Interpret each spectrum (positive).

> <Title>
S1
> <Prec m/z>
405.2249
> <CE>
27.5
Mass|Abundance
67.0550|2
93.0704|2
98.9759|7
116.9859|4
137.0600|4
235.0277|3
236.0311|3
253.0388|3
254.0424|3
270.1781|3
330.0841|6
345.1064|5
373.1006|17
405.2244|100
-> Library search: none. No formula scored well. Fragments with one fitting formula: 137.0600 C8H9O2+, 93.0704 C7H9+.

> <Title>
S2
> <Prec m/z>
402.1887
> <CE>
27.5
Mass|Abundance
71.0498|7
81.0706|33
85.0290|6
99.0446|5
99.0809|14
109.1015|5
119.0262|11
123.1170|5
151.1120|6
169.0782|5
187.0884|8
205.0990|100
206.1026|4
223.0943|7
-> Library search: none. No formula scored well. Fragments with one fitting formula: 151.1120 C10H15O+, 123.1170 C9H15+, 99.0809 C6H11O+, 99.0446 C5H7O2+, 85.0290 C4H5O2+.

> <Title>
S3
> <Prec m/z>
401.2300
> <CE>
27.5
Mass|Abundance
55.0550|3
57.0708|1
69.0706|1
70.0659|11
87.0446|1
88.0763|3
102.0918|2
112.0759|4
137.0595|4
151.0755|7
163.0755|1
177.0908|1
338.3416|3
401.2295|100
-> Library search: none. No formula scored well. Fragments with one fitting formula: 151.0755 C9H11O2+, 112.0759 C6H10NO+, 102.0918 C5H12NO+, 87.0446 C4H7O2+.

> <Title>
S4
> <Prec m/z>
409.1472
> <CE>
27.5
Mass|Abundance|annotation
107.0854|1|C8H11+
137.0603|1|C8H9O2+
151.0395|1|C8H7O3+
167.0860|1|C13H11+
169.1012|11|C13H13+
185.0421|2|C6H10NaO5+
187.0369|1|C9H8NaO3+
203.0691|1|
229.0848|1|
246.0858|1|
247.0582|1|C11H12NaO5+
247.0943|3|C12H16NaO4+
351.1049|8|C15H20NaO8+ loss of C3H6O
409.1475|100|C18H26NaO9+ precursor
-> Ion formula probably C18H26NaO9+. Confidence 0.88.

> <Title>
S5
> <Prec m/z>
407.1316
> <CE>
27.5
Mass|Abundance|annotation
69.0343|3|
81.0705|3|
85.0289|5|C4H5O2+
95.0861|2|
97.0289|3|
123.1172|3|
127.0390|2|
185.0429|2|
245.0788|22|C12H14NaO4+
269.0997|27|C11H18NaO6+
287.1101|100|C11H20NaO7+
288.1127|4|
363.1411|10|C17H24NaO7+ loss of CO2
407.1301|80|C18H24NaO9+ precursor
-> Ion formula probably C18H24NaO9+. Confidence 0.60.

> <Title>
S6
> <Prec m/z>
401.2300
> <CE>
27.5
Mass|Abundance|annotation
91.0549|2|
93.0706|1|
95.0860|1|
283.2060|2|
301.2168|1|
359.2191|100|C20H32NaO4+ loss of C2H2O
360.2224|7|
401.2284|10|C22H34NaO5+ precursor
-> Likely formula C22H34O5 ([M+Na]+, ion C22H34NaO5+). Confidence 0.85.

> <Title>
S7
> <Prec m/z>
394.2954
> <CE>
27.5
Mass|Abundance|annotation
57.0708|13|C4H9+
69.0706|17|C5H9+
71.0863|19|C5H11+
95.0860|21|C7H11+
123.0442|100|C7H7O2+
135.0804|25|C9H11O+
137.0600|28|C8H9O2+
149.0599|28|C9H9O2+
151.0754|25|C9H11O2+
163.0754|93|C10H11O2+
177.0914|15|C11H13O2+
317.2471|77|C21H33O2+ loss of C2H7NO2
335.2581|19|C21H35O3+ loss of C2H5NO
377.2693|85|C23H37O4+ loss of NH3
-> Likely formula C23H36O4 ([M+NH4]+, ion C23H40NO4+). Confidence 0.84.

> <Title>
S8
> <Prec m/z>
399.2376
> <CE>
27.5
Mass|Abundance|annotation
81.0705|32|C6H9+
85.0290|31|C4H5O2+
93.0704|28|C7H9+
95.0861|43|C7H11+
105.0702|40|C8H9+
107.0860|39|C8H11+
119.0858|26|C9H11+
131.0856|28|C10H11+
145.1013|54|C11H13+
147.1167|25|C11H15+
159.1170|39|C12H15+
201.1638|100|C15H21+
219.1743|94|C15H23O+
237.1847|49|C15H25O2+
-> Likely formula C21H34O7 ([M+H]+, ion C21H35O7+). Class: Prenol lipids. Confidence 0.75.

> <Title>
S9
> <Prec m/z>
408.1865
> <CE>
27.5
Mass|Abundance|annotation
85.0290|2|
123.0445|2|
167.0703|100|C9H11O3+
168.0738|3|
193.0858|4|C11H13O3+
211.0965|19|C11H15O4+
229.1071|2|
-> [M+NH4]+ of C17H26O10; a weak lead is COc1cc(CC(O)CO)cc(OC)c1OC1OC(CO)C(O)C(O)C1O or something close to it. Confidence 0.53.
Ranked candidates for C17H26O10 [M+NH4]+: COc1cc(CC(O)CO)cc(OC)c1OC1OC(CO)C(O)C(O)C1O: 53%; Todatriol glucoside, COc1cc(CC(O)COC2OC(CO)C(O)C(O)C2O)cc(O)c1OC: 10%; COc1cc(CC(O)COC2OC(CO)C(O)C(O)C2O)cc(OC)c1O: 6%; none of these: 31%

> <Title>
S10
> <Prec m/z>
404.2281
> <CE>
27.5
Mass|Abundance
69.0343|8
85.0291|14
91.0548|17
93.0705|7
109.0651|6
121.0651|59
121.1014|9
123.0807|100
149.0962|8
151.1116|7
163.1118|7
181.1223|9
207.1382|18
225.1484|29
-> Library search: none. Formula candidates: C19H34NO8+, score 0.77. Top candidate: [M+NH4]+ of C19H30O8. Assuming C19H34NO8+: peaks explained: 225.1484 C13H21O3+, 207.1382 C13H19O2+, 181.1223 C11H17O2+, 163.1118 C11H15O+, 151.1116 C10H15O+, 149.0962 C10H13O+, 123.0807 C8H11O+, 121.1014 C9H13+, 121.0651 C8H9O+, 109.0651 C7H9O+, 93.0705 C7H9+, 91.0548 C7H7+, 85.0291 C4H5O2+, 69.0343 C4H5O+.

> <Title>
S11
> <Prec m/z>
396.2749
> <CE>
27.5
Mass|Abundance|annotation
80.9484|20|
125.0601|12|C7H9O2+
133.0647|9|C9H9O+
153.0549|62|C8H9O3+
159.0437|11|C10H7O2+
161.0599|35|C10H9O2+
179.0702|44|C10H11O3+
193.0860|100|C11H13O3+
195.0659|12|C10H11O4+
205.0870|10|C12H13O3+
235.0966|46|
317.2118|11|C20H29O3+ loss of C2H9NO2
319.2262|38|C20H31O3+ loss of C2H7NO2
361.2372|39|C22H33O4+ loss of H2O + NH3
-> Ion formula probably C22H38NO5+. Confidence 0.83.

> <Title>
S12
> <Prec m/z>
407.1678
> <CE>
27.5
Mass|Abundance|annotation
79.0556|1|
80.9906|1|
114.0697|1|
123.1172|1|C9H15+
171.0065|1|
185.0432|2|
201.0375|2|C6H10NaO6+
203.0526|9|C6H12NaO6+
205.1240|5|
245.0782|36|C12H14NaO4+
246.0835|1|
407.1700|100|C19H28NaO8+ precursor
-> Ion formula probably C19H28NaO8+. Confidence 0.82.
Ranked candidates for C19H28O8 [M+Na]+: COC1C=C(CO)C2C1=C(COC(C)=O)C(OC)OC2OC(=O)CC(C)C: 20%; none of these: 80%

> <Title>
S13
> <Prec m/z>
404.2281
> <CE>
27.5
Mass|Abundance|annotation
57.0343|4|
85.0291|3|
95.0861|3|
97.1016|6|C7H13+
116.1073|6|
123.0807|100|C8H11O+
124.0842|3|
125.0962|5|C8H13O+
149.0964|3|
151.0755|5|C9H11O2+
165.1270|4|
207.1380|67|C13H19O2+
208.1416|4|
225.1485|7|C13H21O3+
-> Likely formula C19H30O8 ([M+NH4]+, ion C19H34NO8+). Confidence 0.89.
Ranked candidates for C19H30O8 [M+NH4]+: CC1=CC(=O)CC(C)(C)C1C1OC1C(C)OC1OC(CO)C(O)C(O)C1O (in silico): 7%; CC(=O)CCC1=C(C)C(=O)C(OC2OC(CO)C(O)C(O)C2O)CC1(C)C: 6%; none of these: 87%

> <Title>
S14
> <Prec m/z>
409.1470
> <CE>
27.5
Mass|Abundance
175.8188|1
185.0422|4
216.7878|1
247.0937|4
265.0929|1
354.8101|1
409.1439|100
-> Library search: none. No formula scored well. Mass differences fit C6H10O5 to 247.0937.

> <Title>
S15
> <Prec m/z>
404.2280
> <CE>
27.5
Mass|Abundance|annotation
57.0343|3|
85.0291|8|C4H5O2+
91.0548|4|
123.0443|100|C7H7O2+
137.0600|4|C8H9O2+
147.0442|4|C9H7O2+
161.0602|3|
167.0703|4|C9H11O3+
207.1380|72|C13H19O2+
208.1411|4|
225.1492|4|C13H21O3+
231.1378|4|
249.1488|3|
273.1490|3|
-> Ion formula probably C19H34NO8+. Confidence 0.61.
Ranked candidates for C19H30O8 [M+NH4]+: CC(=O)C=CC12OC1(C)CC(OC1OC(CO)C(O)C(O)C1O)CC2(C)C: 18%; Sonchuionoside C, CC(=O)C=CC1=C(C)C(O)C(OC2OC(CO)C(O)C(O)C2O)CC1(C)C: 9%; CC(=O)C=CC1=C(C)C(OC2OC(CO)C(O)C(O)C2O)C(O)CC1(C)C: 7%; Citroside A, CC(=O)C=C=C1C(C)(C)CC(O)CC1(C)OC1OC(CO)C(O)C(O)C1O: 5%; none of these: 61%

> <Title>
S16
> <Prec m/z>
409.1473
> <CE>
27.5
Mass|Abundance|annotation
67.0551|1|C5H7+
109.1014|1|C8H13+
185.0419|2|C6H10NaO5+
201.9420|1|
214.9075|1|
247.0941|2|C12H16NaO4+
257.0448|2|
353.6793|1|
409.1448|100|C18H26NaO9+ precursor
-> Ion formula probably C18H26NaO9+. Confidence 0.86.

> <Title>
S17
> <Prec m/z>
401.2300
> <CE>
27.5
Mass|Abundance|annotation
137.0594|6|C8H9O2+
163.0754|1|C10H11O2+
179.0220|1|
279.7396|1|
341.2102|2|C22H29O3+ loss of H5NaO2
401.2299|100|C22H34NaO5+ precursor
-> Likely formula C22H34O5 ([M+Na]+, ion C22H34NaO5+). Confidence 0.79.
Ranked candidates for C22H34O5 [M+Na]+: CCCCCCCCCCCC(CC1=CC(=O)C=C(OC)C1=O)OC(C)=O: 28%; COc1cc(CCCC(CC(O)C2CCC(C)CC2)OC(C)=O)ccc1O (in silico): 3%; CCCC(CC(=O)CCc1ccc(O)c(OC)c1CCC(C)C)OC(C)=O (in silico): 3%; none of these: 66%

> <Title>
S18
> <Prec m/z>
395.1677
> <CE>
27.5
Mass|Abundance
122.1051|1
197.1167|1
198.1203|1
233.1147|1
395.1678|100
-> Ion formula probably C18H28NaO8+.

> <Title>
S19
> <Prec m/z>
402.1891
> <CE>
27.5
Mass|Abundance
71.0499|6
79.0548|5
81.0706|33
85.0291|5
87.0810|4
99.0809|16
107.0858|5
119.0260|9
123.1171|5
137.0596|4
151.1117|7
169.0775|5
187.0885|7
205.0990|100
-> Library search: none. No formula scored well. Fragments with one fitting formula: 151.1117 C10H15O+, 123.1171 C9H15+, 99.0809 C6H11O+.

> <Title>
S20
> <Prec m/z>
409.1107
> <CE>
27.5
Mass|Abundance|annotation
91.0549|5|C7H7+
93.0704|3|C7H9+
109.0653|2|C7H9O+
119.0859|1|
121.0649|8|C8H9O+
121.1010|1|
133.1012|1|
175.1483|1|
193.1587|2|C13H21O+
247.1317|1|
323.1094|6|C14H20NaO7+ loss of C3H2O3
365.1205|41|C16H22NaO8+ loss of CO2
366.1238|2|
409.1100|100|C17H22NaO10+ precursor
-> [M+Na]+ of C17H22O10; a weak lead is O=C(O)CC(=O)OCC1OC(OCCc2ccc(O)cc2)C(O)C(O)C1O or something close to it. Confidence 0.51.
Ranked candidates for C17H22O10 [M+Na]+: O=C(O)CC(=O)OCC1OC(OCCc2ccc(O)cc2)C(O)C(O)C1O: 44%; O=C(O)CC(=O)OCC1OC(Oc2ccc(CCO)cc2)C(O)C(O)C1O (in silico): 5%; none of these: 51%

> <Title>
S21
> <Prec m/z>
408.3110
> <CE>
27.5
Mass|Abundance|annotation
73.0292|13|C3H5O2+
89.0604|75|
91.0549|17|C7H7+
93.0704|36|C7H9+
95.0496|15|C6H7O+
103.0546|14|C8H7+
121.0651|96|C8H9O+
133.0858|38|
137.0597|13|C8H9O2+
139.0758|10|C8H11O2+
163.0753|10|C10H11O2+
165.0914|19|C10H13O2+
177.1120|11|
363.2532|100|C22H35O4+ loss of C2H7N
-> Ion formula probably C24H42NO4+. Confidence 0.89.

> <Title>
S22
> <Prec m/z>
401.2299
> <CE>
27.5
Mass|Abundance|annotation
283.2066|1|
301.2162|1|
359.2190|100|C20H32NaO4+ loss of C2H2O
360.2228|7|
401.2291|9|C22H34NaO5+ precursor
-> Likely formula C22H34O5 ([M+Na]+, ion C22H34NaO5+). Confidence 0.85.

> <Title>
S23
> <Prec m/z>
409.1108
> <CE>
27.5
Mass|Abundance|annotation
78.0179|3|
79.0548|3|C6H7+
81.0705|5|C6H9+
84.0452|5|
95.0857|2|C7H11+
98.0972|3|
107.0861|3|C8H11+
110.0967|2|
164.0171|3|
185.0421|37|C6H10NaO5+
247.0577|22|C11H12NaO5+
261.1057|7|
262.1097|7|
409.1100|100|C17H22NaO10+ precursor
-> Likely formula C17H22O10 ([M+Na]+, ion C17H22NaO10+). Confidence 0.81.

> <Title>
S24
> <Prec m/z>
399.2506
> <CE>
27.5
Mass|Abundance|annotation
67.0551|6|C5H7+
69.0706|1|C5H9+
81.0705|5|C6H9+
87.0449|1|C4H7O2+
95.0861|5|C7H11+
109.1016|2|C8H13+
137.0598|10|C8H9O2+
163.0757|2|C10H11O2+
177.0912|6|C11H13O2+
213.0249|1|
353.1815|2|
357.2785|4|
371.1912|7|
399.2510|100|C23H36NaO4+ precursor
-> Ion formula probably C23H36NaO4+. Confidence 0.51.

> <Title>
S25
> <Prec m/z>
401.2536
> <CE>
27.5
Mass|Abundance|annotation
69.0343|28|C4H5O+
81.0705|40|C6H9+
85.0290|100|C4H5O2+
93.0704|30|C7H9+
95.0861|41|C7H11+
97.0288|24|C5H5O2+
105.0702|30|C8H9+
107.0860|45|C8H11+
119.0858|33|C9H11+
147.1167|35|C11H15+
151.0391|50|C8H7O3+
203.1792|34|C15H23+
221.1899|32|C15H25O+
239.2005|54|C15H27O2+
-> Likely formula C21H36O7 ([M+H]+, ion C21H37O7+). Confidence 0.85.

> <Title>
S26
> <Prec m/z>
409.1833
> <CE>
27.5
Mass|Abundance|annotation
110.0967|1|
125.0964|1|C8H13O+
211.1701|1|C13H23O2+
247.1308|1|C13H20NaO3+
353.3535|1|
409.1835|100|C19H30NaO8+ precursor
-> Ion formula probably C19H30NaO8+. Confidence 0.86.

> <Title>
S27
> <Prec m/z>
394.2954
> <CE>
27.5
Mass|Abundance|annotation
71.0864|7|C5H11+
80.9486|8|
89.0603|6|
91.0545|11|C7H7+
95.0860|8|C7H11+
99.0809|9|C6H11O+
137.0592|9|C8H9O2+
162.1640|5|
195.1228|6|
227.2007|5|C14H27O2+
253.0099|4|
321.2423|100|C20H33O3+ loss of C3H7NO
322.2466|7|
363.2536|18|C22H35O4+ loss of CH5N
-> Ion formula probably C23H40NO4+. Confidence 0.84.

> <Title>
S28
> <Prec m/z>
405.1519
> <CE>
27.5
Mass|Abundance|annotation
85.0292|3|C4H5O2+
119.0496|1|C8H7O+
139.0392|2|C7H7O3+
147.0440|5|C9H7O2+
163.0755|1|C10H11O2+
165.0543|4|C9H9O3+
167.0706|2|C9H11O3+
177.0543|1|C10H9O3+
207.0654|1|C11H11O4+
208.0689|2|
209.0809|8|C11H13O4+
227.0913|8|C11H15O5+
259.1108|4|
405.1519|100|C19H26NaO8+ precursor
-> Ion formula probably C19H26NaO8+. Confidence 0.86.

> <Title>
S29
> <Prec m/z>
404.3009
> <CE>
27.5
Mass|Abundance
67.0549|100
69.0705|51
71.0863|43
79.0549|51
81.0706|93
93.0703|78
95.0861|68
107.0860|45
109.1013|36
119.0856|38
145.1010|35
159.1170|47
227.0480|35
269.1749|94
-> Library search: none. No formula scored well. Fragments with one fitting formula: 159.1170 C12H15+, 145.1010 C11H13+, 119.0856 C9H11+, 109.1013 C8H13+, 107.0860 C8H11+, 95.0861 C7H11+, 93.0703 C7H9+.

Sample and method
Species named by the depositors: Ardisia japonica
MS platform: Q Exactive
Study: Reference metabolome of Ardisia japonica, several tissues, redundant spectra removed
